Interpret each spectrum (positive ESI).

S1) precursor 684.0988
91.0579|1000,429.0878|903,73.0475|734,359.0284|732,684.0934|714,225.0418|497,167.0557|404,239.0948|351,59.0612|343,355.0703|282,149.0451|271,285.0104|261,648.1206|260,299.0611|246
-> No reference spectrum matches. Formula: undetermined. By mass alone: 59.0612 C2H7N2+. Retention time: 204 s.

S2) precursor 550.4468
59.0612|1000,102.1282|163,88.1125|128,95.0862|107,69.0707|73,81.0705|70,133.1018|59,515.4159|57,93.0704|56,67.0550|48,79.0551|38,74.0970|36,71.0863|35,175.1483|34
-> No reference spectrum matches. Formula: undetermined. By mass alone: 133.1018 C10H13+, 102.1282 C6H16N+, 95.0862 C7H11+, 93.0704 C7H9+, 88.1125 C5H14N+, 81.0705 C6H9+, 69.0707 C5H9+, 59.0612 C2H7N2+. Retention time: 209 s.

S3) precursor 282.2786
282.2792|1000 (precursor),151.0281|579,83.0862|447 (C6H11+),150.0271|440,69.0706|427 (C5H9+),95.0861|306 (C7H11+),97.1016|299 (C7H13+),149.0235|284,81.0704|266 (C6H9+),71.0862|237 (C5H11+),152.0314|115,57.0707|113 (C4H9+),67.0548|95 (C5H7+),111.1169|90 (C8H15+)
-> Ion formula probably C18H36NO+. (p = 0.81). Retention time: 261 s.

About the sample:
Source: Homo sapiens
Material: plasma
Extract: chloroform/methanol (2:1)
Data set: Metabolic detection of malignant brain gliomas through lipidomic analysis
